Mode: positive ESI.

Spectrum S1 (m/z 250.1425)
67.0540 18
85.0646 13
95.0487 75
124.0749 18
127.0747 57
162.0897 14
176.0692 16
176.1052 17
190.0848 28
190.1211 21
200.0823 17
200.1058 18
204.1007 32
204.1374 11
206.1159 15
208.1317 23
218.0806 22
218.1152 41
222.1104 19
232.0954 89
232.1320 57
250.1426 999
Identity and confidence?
The ion is C14H20NO3+. Confidence 0.99. Elutes at 183 s.
Assigned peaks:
  250.1426 = C14H20NO3+ (precursor)
  232.1320 = C14H18NO2+ (H2O lost)
  222.1104 = C12H16NO3+ (C2H4 lost)
  208.1317 = C12H18NO2+ (C2H2O lost)
  206.1159 = C12H16NO2+ (C2H4O lost)
  204.1374 = C13H18NO+ (CH2O2 lost)
  204.1007 = C12H14NO2+ (C2H6O lost)
  200.1058 = C13H14NO+ (CH6O2 lost)
  200.0823 = C13H12O2+•
  190.1211 = C12H16NO+ (C2H4O2 lost)
  190.0848 = C11H12NO2+ (C3H8O lost)
  176.1052 = C11H14NO+ (C3H6O2 lost)
  176.0692 = C10H10NO2+ (C4H10O lost)
  162.0897 = C10H12NO+ (C4H8O2 lost)
  127.0747 = C7H11O2+
  124.0749 = C7H10NO+
  95.0487 = C6H7O+
  85.0646 = C5H9O+
  67.0540 = C5H7+

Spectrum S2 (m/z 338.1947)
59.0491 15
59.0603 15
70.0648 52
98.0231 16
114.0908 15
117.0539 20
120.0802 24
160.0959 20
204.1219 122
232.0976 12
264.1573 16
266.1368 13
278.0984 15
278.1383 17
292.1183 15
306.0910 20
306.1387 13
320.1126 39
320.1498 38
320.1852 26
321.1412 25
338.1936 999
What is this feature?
Best ion formula, uncertain: C18H28NO5+. This ion alone may not settle the call. Confidence 0.73. Elutes at 181 s.
Assigned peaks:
  338.1936 = C18H28NO5+ (precursor)
  266.1368 = C14H20NO4+ (C4H8O lost)
  264.1573 = C15H22NO3+ (C3H6O2 lost)
  204.1219 = C9H18NO4+
  160.0959 = C7H14NO3+
  120.0802 = C8H10N+
  117.0539 = C5H9O3+
  114.0908 = C6H12NO+
  98.0231 = C4H4NO2+
  70.0648 = C4H8N+
  59.0491 = C3H7O+

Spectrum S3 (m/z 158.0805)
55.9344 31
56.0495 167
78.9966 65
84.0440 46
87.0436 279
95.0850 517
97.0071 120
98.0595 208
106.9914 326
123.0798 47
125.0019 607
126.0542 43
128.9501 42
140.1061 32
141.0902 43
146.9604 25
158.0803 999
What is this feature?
The ion is C7H12NO3+. May be an in-source fragment. Elutes at 181 s.

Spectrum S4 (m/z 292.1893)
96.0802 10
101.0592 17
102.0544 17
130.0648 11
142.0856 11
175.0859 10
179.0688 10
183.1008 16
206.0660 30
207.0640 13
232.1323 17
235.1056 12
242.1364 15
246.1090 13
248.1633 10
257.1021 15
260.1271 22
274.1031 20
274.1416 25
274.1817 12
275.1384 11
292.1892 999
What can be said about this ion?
Best ion formula, uncertain: C17H26NO3+. This spectrum alone may not be enough to confirm it. Elutes at 179 s.

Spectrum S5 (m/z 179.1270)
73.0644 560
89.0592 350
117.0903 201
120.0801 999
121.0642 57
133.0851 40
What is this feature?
Low-mass fragments fit 120.0801 C8H10N+, 117.0903 C6H13O2+, 89.0592 C4H9O2+, 73.0644 C4H9O+. Possible markers: 120.0801 (phenylalanine immonium), 89.0592 (polyethylene glycol unit). Elutes at 179 s.

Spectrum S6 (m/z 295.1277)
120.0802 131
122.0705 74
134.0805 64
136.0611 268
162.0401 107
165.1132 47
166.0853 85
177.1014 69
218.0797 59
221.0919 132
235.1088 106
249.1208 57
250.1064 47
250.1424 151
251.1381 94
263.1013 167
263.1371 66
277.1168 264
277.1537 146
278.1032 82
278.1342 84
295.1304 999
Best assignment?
Mass differences fit H2O to 277.1168, CH4O to 263.1013, CO2 to 251.1381, C5H7NO3 to 166.0853. Low-mass fragments fit 166.0853 C9H12NO2+, 162.0401 C6H4N5O+, 136.0611 C5H6N5+, 134.0805 C5H12NO3+, 122.0705 C6H8N3+, 120.0802 C8H10N+. Possible markers: 136.0611 (protonated adenine), 120.0802 (phenylalanine immonium). Elutes at 180 s.

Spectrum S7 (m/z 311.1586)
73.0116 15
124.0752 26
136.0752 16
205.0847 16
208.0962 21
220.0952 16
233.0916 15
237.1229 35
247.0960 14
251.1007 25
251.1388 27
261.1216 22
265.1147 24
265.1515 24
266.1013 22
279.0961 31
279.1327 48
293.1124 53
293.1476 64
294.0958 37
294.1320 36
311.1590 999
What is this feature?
Best ion formula, uncertain: C15H23N2O5+. Confidence 0.89. Elutes at 183 s.
Assigned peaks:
  311.1590 = C15H23N2O5+ (precursor)
  294.1320 = C15H20NO5+ (NH3 lost)
  293.1476 = C15H21N2O4+ (H2O lost)
  279.1327 = C14H19N2O4+ (CH4O lost)
  266.1013 = C13H16NO5+ (C2H7N lost)
  261.1216 = C14H17N2O3+ (CH6O2 lost)
  251.1007 = C12H15N2O4+ (C3H8O lost)
  247.0960 = C14H15O4+ (CH8N2O lost)
  237.1229 = C12H17N2O3+ (C3H6O2 lost)
  233.0916 = C12H13N2O3+ (C3H10O2 lost)
  220.0952 = C12H14NO3+ (C3H9NO2 lost)
  208.0962 = C11H14NO3+
  205.0847 = C12H13O3+
  136.0752 = C8H10NO+
  124.0752 = C7H10NO+

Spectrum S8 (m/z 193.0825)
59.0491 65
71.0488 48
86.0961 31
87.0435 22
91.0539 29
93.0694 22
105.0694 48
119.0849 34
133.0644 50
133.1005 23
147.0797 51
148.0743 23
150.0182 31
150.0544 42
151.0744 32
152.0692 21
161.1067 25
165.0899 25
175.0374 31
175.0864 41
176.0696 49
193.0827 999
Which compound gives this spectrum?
Low-mass fragments fit 151.0744 C9H11O2+, 93.0694 C7H9+, 87.0435 C4H7O2+, 71.0488 C4H7O+, 59.0491 C3H7O+. Elutes at 181 s.

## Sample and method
Source given for the study: environmental samples
Preparation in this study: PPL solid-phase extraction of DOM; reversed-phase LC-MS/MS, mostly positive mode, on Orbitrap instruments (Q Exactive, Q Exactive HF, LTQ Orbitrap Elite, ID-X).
This injection: material: algae extract 5% in marine DOM; method: laboratory 30; extract: PPL solid-phase extraction
Data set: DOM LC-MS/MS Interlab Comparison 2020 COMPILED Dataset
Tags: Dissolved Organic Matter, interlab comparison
